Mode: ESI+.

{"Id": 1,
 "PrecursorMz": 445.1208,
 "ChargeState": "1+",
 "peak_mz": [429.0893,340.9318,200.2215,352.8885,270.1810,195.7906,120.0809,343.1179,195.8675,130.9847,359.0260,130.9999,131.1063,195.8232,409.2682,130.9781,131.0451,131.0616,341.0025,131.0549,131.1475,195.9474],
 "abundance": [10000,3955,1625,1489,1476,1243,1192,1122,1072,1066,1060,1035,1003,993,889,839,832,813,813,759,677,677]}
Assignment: No confident match or formula. RT 0.2 min.

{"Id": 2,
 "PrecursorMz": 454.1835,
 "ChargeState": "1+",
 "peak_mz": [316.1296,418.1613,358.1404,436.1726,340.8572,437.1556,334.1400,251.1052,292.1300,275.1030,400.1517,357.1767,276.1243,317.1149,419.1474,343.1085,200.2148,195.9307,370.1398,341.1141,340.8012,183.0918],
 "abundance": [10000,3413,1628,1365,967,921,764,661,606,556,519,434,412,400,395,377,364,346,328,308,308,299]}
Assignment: C20H28N3O9+; most likely C20H27N3O9 as [M+H]+. No structure assigned. Estimated probability 0.72. RT 1.6 min.
Peaks:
251.1052 C17H15O2+
275.1030 C14H15N2O4+
418.1613 C20H24N3O7+ loss of 2 H2O
437.1556 C20H25N2O9+ loss of NH3

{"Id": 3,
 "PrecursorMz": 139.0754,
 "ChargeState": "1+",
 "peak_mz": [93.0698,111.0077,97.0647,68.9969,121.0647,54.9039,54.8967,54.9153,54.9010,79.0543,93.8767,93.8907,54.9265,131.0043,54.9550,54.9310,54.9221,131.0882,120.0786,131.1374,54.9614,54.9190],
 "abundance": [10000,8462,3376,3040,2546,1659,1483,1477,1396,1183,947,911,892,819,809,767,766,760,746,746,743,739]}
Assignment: C8H11O2+; most likely C8H10O2 as [M+H]+. No structure assigned. This scan alone may not settle the call. Estimated probability 0.73. RT 2.1 min.
Peaks:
68.9969 C3HO2+ loss of C5H10
79.0543 C6H7+ loss of C2H4O2
93.0698 C7H9+ loss of CH2O2
97.0647 C6H9O+ loss of C2H2O
121.0647 C8H9O+ loss of H2O

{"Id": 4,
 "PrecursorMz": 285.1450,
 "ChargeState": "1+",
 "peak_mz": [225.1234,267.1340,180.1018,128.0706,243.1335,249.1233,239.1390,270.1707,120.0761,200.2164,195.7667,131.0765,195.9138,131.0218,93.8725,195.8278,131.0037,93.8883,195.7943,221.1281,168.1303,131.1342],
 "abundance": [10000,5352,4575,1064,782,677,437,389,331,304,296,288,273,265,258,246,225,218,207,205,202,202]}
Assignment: C13H21N2O5+; most likely C13H20N2O5 as [M+H]+. No structure assigned. Estimated probability 0.86. RT 2.1 min.
Peaks:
128.0706 C6H10NO2+
180.1018 C10H14NO2+
225.1234 C11H17N2O3+ loss of C2H4O2
239.1390 C12H19N2O3+ loss of CH2O2
243.1335 C11H19N2O4+ loss of C2H2O
249.1233 C13H17N2O3+ loss of 2 H2O
267.1340 C13H19N2O4+ loss of H2O

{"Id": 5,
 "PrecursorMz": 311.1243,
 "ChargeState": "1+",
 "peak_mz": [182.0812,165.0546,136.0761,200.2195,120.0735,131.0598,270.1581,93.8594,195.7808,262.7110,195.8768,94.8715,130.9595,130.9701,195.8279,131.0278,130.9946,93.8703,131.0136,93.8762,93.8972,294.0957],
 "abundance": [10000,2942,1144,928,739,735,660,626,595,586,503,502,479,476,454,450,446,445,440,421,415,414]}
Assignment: Tentatively Glutamyltyrosine, NC(CCC(=O)NC(Cc1ccc(O)cc1)C(=O)O)C(=O)O or a related isomer (C14H18N2O6, [M+H]+). Likely class: Carboxylic acids and derivatives. Estimated probability 0.58. RT 2.3 min.
Ranked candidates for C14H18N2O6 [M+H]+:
Glutamyltyrosine, NC(CCC(=O)NC(Cc1ccc(O)cc1)C(=O)O)C(=O)O (35%)
alpha-Glutamyl-Tyrosine, NC(CCC(=O)O)C(=O)NC(Cc1ccc(O)cc1)C(=O)O (8%)
none of these (57%)
Peaks:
131.0598 C8H7N2+
136.0761 C8H10NO+
165.0546 C9H9O3+
182.0812 C9H12NO3+
294.0957 C14H16NO6+ loss of NH3

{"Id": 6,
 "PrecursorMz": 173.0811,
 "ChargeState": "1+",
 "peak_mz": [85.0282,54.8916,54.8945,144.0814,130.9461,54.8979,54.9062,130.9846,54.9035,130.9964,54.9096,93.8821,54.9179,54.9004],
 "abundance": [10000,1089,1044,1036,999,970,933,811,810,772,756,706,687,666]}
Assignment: C8H13O4+; most likely C8H12O4 as [M+H]+. No structure assigned. This scan alone may not settle the call. Estimated probability 0.82. RT 2.8 min.
Peaks:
85.0282 C4H5O2+ loss of C4H8O2

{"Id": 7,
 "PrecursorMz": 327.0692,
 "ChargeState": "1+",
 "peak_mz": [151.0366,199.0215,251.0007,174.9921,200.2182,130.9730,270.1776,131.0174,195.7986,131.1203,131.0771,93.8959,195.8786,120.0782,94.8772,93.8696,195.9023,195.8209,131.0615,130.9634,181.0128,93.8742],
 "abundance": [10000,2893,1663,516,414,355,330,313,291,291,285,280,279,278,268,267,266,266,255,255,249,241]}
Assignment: Best ion formula, uncertain: C12H16NaO9+. This scan alone may not settle the call. Estimated probability 0.79. RT 3.1 min.
Peaks:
151.0366 C6H8NaO3+
199.0215 C6H8NaO6+

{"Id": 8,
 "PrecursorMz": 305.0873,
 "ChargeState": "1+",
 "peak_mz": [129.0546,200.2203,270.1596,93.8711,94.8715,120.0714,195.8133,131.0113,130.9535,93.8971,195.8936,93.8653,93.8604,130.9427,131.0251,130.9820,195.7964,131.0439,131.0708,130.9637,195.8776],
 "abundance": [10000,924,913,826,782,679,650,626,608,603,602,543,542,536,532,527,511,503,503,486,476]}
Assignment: Losses from the precursor: C6H8O6 to 129.0546. RT 3.1 min.

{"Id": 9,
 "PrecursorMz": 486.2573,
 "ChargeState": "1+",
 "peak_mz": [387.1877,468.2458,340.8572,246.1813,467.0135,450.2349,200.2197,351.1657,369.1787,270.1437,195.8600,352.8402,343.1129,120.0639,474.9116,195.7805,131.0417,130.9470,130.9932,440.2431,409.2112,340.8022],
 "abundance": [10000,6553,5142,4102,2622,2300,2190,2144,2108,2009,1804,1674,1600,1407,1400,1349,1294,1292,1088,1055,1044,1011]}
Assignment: Best ion formula, uncertain: C24H37N3NaO6+. Estimated probability 0.55. RT 3.2 min.
Peaks:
131.0417 C2H8N2NaO3+
270.1437 C12H20N3O4+
343.1129 C15H18N3NaO5+•
351.1657 C18H25NO6+•
387.1877 C19H28N2NaO5+ loss of C5H9NO
409.2112 C24H29N2O4+ loss of H8NNaO2
468.2458 C24H35N3NaO5+ loss of H2O

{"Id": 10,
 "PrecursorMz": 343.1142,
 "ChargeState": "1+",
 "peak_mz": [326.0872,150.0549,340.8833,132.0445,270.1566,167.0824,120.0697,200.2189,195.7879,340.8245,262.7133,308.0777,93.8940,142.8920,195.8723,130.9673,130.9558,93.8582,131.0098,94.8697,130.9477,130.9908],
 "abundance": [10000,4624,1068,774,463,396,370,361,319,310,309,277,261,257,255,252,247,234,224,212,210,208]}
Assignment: Best ion formula, uncertain: C14H19N2O8+. This scan alone may not settle the call. Estimated probability 0.74. RT 3.7 min.
Ranked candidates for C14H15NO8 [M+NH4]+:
Pancratistatin, O=C1NC2C(O)C(O)C(O)C(O)C2c2cc3c(c(O)c21)OCO3 (29%)
none of these (71%)
Peaks:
132.0445 C8H6NO+
150.0549 C8H8NO2+
326.0872 C14H16NO8+ loss of NH3

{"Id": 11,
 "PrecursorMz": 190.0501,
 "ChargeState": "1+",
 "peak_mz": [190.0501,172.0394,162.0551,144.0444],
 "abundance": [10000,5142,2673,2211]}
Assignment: [M+H]+ of C10H7NO3, probably Kynurenic acid, O=C(O)c1cc(=O)c2ccccc2[nH]1. Estimated probability 0.75. RT 4.3 min.
Ranked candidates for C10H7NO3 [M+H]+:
Kynurenic acid, O=C(O)c1cc(=O)c2ccccc2[nH]1 (75%)
8-hydroxy-2-quinolinecarboxylic acid, O=C(O)c1ccc2cccc(O)c2n1 (4%)
none of these (21%)
Peaks:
144.0444 C9H6NO+ loss of CH2O2
162.0551 C9H8NO2+ loss of CO
172.0394 C10H6NO2+ loss of H2O
190.0501 C10H8NO3+ precursor

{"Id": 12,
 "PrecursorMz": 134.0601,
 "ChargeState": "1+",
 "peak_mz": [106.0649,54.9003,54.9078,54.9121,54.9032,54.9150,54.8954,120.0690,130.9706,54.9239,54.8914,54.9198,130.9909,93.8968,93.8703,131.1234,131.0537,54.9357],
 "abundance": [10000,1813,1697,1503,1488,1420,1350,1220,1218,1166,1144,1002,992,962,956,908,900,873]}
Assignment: The ion is C8H8NO+. Much of the strong signal is not assigned to this ion. RT 4.6 min.

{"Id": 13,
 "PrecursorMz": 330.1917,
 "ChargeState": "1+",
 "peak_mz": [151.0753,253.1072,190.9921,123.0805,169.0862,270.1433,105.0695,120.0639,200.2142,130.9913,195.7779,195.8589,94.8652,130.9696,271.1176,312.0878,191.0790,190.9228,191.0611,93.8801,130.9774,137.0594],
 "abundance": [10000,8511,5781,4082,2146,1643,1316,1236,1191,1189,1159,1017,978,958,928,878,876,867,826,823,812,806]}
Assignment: Best ion formula, uncertain: C16H28NO6+. This scan alone may not settle the call. Estimated probability 0.75. RT 5.0 min.
Peaks:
105.0695 C8H9+
123.0805 C8H11O+
137.0594 C8H9O2+
151.0753 C9H11O2+
169.0862 C9H13O3+
253.1072 C13H17O5+ loss of C3H11NO
271.1176 C13H19O6+ loss of C3H9N

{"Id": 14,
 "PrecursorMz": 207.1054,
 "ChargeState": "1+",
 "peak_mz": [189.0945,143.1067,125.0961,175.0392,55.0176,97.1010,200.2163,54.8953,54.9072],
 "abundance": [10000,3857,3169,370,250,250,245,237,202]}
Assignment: C9H19O3S+; most likely C9H18O3S as [M+H]+. No structure assigned. Estimated probability 0.70. RT 6.8 min.
Peaks:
125.0961 C8H13O+ loss of CH6O2S
143.1067 C8H15O2+ loss of CH4OS
189.0945 C9H17O2S+ loss of H2O

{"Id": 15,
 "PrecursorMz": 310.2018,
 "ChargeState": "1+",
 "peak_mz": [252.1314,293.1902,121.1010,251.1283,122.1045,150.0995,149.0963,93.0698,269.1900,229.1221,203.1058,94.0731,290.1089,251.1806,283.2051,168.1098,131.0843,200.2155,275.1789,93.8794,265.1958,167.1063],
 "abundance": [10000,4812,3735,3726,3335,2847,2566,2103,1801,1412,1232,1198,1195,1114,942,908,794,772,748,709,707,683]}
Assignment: Best ion formula, uncertain: C17H28NO4+. This scan alone may not settle the call. Much of the strong signal is not assigned to this ion. RT 7.3 min.

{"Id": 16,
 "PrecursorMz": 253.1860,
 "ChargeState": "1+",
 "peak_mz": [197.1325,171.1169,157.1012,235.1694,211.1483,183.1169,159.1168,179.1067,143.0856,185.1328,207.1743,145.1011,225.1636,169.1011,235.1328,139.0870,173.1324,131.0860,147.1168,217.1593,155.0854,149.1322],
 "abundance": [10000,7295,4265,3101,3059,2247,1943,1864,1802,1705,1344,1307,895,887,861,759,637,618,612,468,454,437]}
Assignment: No confident match or formula. RT 7.5 min.

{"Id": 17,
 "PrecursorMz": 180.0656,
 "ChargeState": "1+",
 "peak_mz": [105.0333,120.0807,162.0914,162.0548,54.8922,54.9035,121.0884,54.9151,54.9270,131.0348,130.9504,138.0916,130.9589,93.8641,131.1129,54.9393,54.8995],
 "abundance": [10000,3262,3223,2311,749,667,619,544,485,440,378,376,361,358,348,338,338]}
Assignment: Tentatively Hippuric acid, O=C(O)CNC(=O)c1ccccc1 or a related isomer (C9H9NO3, [M+H]+). Likely class: Benzene and substituted derivatives. Estimated probability 0.62. RT 7.8 min.
Ranked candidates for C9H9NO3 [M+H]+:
Hippuric acid, O=C(O)CNC(=O)c1ccccc1 (38%)
none of these (62%)
Peaks:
105.0333 C7H5O+ loss of C2H5NO2
162.0548 C9H8NO2+ loss of H2O

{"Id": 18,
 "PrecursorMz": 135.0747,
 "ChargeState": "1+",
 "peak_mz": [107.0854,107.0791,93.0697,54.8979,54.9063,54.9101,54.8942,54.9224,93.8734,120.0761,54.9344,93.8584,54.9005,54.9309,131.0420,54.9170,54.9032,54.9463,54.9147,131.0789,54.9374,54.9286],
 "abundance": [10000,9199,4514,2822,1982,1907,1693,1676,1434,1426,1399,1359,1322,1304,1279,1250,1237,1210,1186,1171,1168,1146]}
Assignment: Losses from the precursor: CO to 107.0791. RT 7.8 min.

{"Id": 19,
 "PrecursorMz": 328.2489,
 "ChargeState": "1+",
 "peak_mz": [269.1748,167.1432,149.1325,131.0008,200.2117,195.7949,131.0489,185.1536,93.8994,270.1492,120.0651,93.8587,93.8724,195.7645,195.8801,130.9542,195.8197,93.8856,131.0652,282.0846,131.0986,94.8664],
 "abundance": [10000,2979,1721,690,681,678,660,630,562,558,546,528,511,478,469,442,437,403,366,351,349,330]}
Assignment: The ion is C18H34NO4+. This scan alone may not settle the call. Estimated probability 0.95. RT 8.5 min.
Peaks:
120.0651 C4H10NO3+
131.0489 C9H7O+
149.1325 C11H17+
167.1432 C11H19O+
185.1536 C11H21O2+
269.1748 C15H25O4+ loss of C3H9N

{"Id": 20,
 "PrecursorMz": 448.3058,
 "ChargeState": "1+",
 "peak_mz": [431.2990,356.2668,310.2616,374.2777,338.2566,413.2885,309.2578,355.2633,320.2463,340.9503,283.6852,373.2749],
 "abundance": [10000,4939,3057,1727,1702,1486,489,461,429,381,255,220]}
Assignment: Best ion formula, uncertain: C26H42NO5+. This scan alone may not settle the call. RT 9.1 min.

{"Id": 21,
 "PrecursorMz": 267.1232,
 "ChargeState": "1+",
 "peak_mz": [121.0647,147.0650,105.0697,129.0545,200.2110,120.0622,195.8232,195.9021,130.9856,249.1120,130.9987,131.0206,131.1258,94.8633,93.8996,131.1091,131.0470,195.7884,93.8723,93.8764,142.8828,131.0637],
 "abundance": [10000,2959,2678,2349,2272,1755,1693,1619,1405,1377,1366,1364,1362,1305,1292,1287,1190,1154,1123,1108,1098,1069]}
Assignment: The ion is C14H19O5+. This scan alone may not settle the call. Much of the strong signal is not assigned to this ion. RT 9.5 min.

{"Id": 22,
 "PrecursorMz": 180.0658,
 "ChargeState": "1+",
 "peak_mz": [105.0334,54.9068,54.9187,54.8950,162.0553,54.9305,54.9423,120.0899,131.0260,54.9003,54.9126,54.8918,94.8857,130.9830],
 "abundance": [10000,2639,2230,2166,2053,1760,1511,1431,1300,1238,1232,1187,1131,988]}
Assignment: [M+H]+ of C9H9NO3; probably Hippuric acid, O=C(O)CNC(=O)c1ccccc1 or a near isomer. Much of the strong signal is not assigned to this ion. RT 10.2 min.

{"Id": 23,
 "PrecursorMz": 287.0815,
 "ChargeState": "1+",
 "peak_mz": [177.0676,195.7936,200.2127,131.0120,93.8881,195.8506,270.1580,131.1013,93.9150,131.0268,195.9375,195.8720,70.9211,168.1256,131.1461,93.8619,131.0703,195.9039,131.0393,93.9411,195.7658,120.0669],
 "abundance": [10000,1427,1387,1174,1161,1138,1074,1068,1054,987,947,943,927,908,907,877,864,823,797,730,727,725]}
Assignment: C9H21O6P2+; most likely C9H20O6P2 as [M+H]+. No structure assigned. This scan alone may not settle the call. Estimated probability 0.70. RT 10.7 min.
Ranked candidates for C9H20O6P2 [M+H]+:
CCC1(COP(C)(=O)OC)COP(C)(=O)OC1 (27%)
none of these (73%)
Peaks:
131.0703 C6H11O3+
177.0676 C7H14O3P+

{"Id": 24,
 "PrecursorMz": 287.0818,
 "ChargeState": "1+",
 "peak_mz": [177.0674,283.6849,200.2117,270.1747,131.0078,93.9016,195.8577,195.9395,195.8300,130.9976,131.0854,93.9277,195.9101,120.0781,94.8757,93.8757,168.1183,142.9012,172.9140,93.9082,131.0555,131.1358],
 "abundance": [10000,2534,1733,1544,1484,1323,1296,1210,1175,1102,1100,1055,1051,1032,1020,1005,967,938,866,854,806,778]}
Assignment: Best ion formula, uncertain: C9H21O6P2+. This scan alone may not settle the call. Much of the strong signal is not assigned to this ion. RT 11.6 min.

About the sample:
Organism: Homo sapiens
Instrument: LTQ Orbitrap
Study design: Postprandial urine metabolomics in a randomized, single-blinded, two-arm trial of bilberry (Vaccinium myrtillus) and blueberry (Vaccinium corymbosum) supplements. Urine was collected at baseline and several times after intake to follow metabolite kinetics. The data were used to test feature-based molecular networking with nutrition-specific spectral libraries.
Method: positive ionization, DDA, LTQ Orbitrap
Treatment: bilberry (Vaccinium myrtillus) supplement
Time: 60 min
Material: urine
Title: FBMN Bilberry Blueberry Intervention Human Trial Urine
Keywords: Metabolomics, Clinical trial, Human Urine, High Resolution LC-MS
